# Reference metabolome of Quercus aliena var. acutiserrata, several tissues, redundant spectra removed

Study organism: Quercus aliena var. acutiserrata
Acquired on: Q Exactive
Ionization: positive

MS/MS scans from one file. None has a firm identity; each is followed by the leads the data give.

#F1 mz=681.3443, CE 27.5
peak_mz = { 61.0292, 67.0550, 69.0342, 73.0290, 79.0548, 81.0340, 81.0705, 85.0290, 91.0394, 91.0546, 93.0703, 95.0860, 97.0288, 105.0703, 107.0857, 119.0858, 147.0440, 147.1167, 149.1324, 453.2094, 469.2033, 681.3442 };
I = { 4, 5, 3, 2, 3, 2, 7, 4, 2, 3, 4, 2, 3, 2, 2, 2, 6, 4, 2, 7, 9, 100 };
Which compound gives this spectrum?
Ion C33H54NaO13+, likely [M+Na]+ of C33H54O13; structure open.
Peak assignments: 681.3442: precursor; 469.2033: C21H34NaO10+; 453.2094: C21H34NaO9+; 149.1324: C11H17+; 147.1167: C11H15+; 147.0440: C9H7O2+; 119.0858: C9H11+; 107.0857: C8H11+; 105.0703: C8H9+; 97.0288: C5H5O2+; 95.0860: C7H11+; 93.0703: C7H9+; 91.0546: C7H7+; 91.0394: C3H7O3+; 85.0290: C4H5O2+; 81.0705: C6H9+; 81.0340: C5H5O+; 79.0548: C6H7+; 73.0290: C3H5O2+; 69.0342: C4H5O+; 67.0550: C5H7+; 61.0292: C2H5O2+

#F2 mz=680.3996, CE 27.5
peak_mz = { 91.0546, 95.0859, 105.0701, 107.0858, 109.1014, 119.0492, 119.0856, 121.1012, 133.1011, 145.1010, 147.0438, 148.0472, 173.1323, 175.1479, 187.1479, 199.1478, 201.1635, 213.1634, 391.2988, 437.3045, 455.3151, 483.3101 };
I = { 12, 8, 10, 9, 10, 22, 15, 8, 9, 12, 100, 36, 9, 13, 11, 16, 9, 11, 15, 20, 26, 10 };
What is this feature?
Ion formula probably C36H58NO11+.
Peak assignments: 483.3101: C30H43O5+; 455.3151: C29H43O4+; 437.3045: C29H41O3+; 391.2988: C28H39O+; 213.1634: C16H21+; 201.1635: C15H21+; 199.1478: C15H19+; 187.1479: C14H19+; 175.1479: C13H19+; 173.1323: C13H17+; 147.0438: C9H7O2+; 145.1010: C11H13+; 133.1011: C10H13+; 121.1012: C9H13+; 119.0856: C9H11+; 119.0492: C8H7O+; 109.1014: C8H13+; 107.0858: C8H11+; 105.0701: C8H9+; 95.0859: C7H11+; 91.0546: C7H7+

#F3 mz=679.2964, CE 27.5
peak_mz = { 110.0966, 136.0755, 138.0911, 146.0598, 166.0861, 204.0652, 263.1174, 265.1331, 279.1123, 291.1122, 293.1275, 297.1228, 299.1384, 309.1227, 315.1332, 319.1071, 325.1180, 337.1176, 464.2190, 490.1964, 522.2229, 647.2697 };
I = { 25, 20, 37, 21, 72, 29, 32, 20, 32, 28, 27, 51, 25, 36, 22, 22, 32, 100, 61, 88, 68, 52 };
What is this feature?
Tentatively Hv-NCC-1, COC(=O)C1C(=O)c2c([nH]c(Cc3[nH]c(C=O)c(C)c3CCO)c2C)C1c1[nH]c(CC2NC(=O)C(C(O)CO)=C2C)c(C)c1CCC(=O)O (C35H42N4O10, [M+H]+). Class: Tetrapyrroles and derivatives.
Possible structures for C35H42N4O10 [M+H]+ (probability): Hv-NCC-1, COC(=O)C1C(=O)c2c([nH]c(Cc3[nH]c(C=O)c(C)c3CCO)c2C)C1c1[nH]c(CC2NC(=O)C(C(O)CO)=C2C)c(C)c1CCC(=O)O 58%; something else 42%
Peak assignments: 647.2697: C34H39N4O9+; 522.2229: C28H32N3O7+; 490.1964: C27H28N3O6+; 464.2190: C26H30N3O5+; 337.1176: C19H17N2O4+; 325.1180: C18H17N2O4+; 319.1071: C19H15N2O3+; 315.1332: C17H19N2O4+; 309.1227: C18H17N2O3+; 299.1384: C17H19N2O3+; 297.1228: C17H17N2O3+; 291.1122: C18H15N2O2+; 279.1123: C17H15N2O2+; 265.1331: C17H17N2O+; 263.1174: C17H15N2O+; 204.0652: C11H10NO3+; 166.0861: C9H12NO2+; 146.0598: C9H8NO+; 138.0911: C8H12NO+; 136.0755: C8H10NO+; 110.0966: C7H12N+

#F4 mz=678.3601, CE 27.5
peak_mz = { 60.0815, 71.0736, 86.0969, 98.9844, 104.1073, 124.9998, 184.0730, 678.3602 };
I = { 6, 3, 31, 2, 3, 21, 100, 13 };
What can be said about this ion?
Ion formula probably C32H57NO12P+.
Peak assignments: 678.3602: precursor; 184.0730: C5H15NO4P+; 124.9998: C2H6O4P+; 86.0969: C5H12N+; 60.0815: C3H10N+

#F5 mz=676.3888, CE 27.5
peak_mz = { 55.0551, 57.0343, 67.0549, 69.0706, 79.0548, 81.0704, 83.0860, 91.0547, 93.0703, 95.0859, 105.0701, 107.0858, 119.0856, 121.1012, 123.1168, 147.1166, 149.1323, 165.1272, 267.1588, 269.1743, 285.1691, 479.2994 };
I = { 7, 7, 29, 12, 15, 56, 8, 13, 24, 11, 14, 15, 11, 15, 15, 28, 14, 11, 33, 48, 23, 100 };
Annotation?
Ion C33H58NO13+, likely [M+NH4]+ of C33H54O13; structure open.
Peak assignments: 479.2994: C27H43O7+; 285.1691: C15H25O5+; 269.1743: C15H25O4+; 267.1588: C15H23O4+; 165.1272: C11H17O+; 149.1323: C11H17+; 147.1166: C11H15+; 123.1168: C9H15+; 121.1012: C9H13+; 119.0856: C9H11+; 107.0858: C8H11+; 105.0701: C8H9+; 95.0859: C7H11+; 93.0703: C7H9+; 91.0547: C7H7+; 83.0860: C6H11+; 81.0704: C6H9+; 79.0548: C6H7+; 69.0706: C5H9+; 67.0549: C5H7+; 57.0343: C3H5O+; 55.0551: C4H7+

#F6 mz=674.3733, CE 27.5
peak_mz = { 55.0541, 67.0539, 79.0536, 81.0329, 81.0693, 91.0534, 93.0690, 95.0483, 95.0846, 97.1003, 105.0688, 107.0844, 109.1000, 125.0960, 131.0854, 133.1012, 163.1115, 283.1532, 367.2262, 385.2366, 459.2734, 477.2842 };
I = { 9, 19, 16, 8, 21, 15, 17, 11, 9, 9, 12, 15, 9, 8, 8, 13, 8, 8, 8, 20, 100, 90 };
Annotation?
Small ions: 163.1115 C11H15O+, 133.1012 C10H13+, 131.0854 C10H11+, 125.0960 C8H13O+, 67.0539 C5H7+, 55.0541 C4H7+.

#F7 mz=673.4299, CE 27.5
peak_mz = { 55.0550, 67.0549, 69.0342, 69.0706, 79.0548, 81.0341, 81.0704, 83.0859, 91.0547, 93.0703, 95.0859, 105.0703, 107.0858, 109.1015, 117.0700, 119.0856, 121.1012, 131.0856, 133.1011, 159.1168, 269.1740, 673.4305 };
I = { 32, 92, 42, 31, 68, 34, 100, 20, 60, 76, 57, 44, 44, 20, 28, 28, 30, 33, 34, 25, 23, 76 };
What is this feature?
Small ions: 159.1168 C12H15+, 133.1011 C10H13+, 131.0856 C10H11+, 121.1012 C9H13+, 119.0856 C9H11+, 117.0700 C9H9+, 109.1015 C8H13+, 107.0858 C8H11+, 105.0703 C8H9+, 95.0859 C7H11+, 93.0703 C7H9+, 91.0547 C7H7+, 83.0859 C6H11+, 81.0704 C6H9+, 81.0341 C5H5O+, 79.0548 C6H7+. Often a marker: 91.0547 (benzyl or tropylium); isomers are possible.

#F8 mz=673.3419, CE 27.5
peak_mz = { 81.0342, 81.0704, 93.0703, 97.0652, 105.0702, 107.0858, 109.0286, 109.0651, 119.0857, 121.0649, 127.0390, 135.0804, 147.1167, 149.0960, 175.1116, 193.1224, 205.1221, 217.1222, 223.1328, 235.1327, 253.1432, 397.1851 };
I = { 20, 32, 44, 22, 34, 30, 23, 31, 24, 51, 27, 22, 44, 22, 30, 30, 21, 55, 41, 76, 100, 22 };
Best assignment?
Ion formula probably C33H53O14+.
Peak assignments: 397.1851: C20H29O8+; 253.1432: C14H21O4+; 235.1327: C14H19O3+; 223.1328: C13H19O3+; 217.1222: C14H17O2+; 205.1221: C13H17O2+; 193.1224: C12H17O2+; 175.1116: C12H15O+; 149.0960: C10H13O+; 147.1167: C11H15+; 135.0804: C9H11O+; 127.0390: C6H7O3+; 121.0649: C8H9O+; 119.0857: C9H11+; 109.0651: C7H9O+; 109.0286: C6H5O2+; 107.0858: C8H11+; 105.0702: C8H9+; 97.0652: C6H9O+; 93.0703: C7H9+; 81.0704: C6H9+; 81.0342: C5H5O+
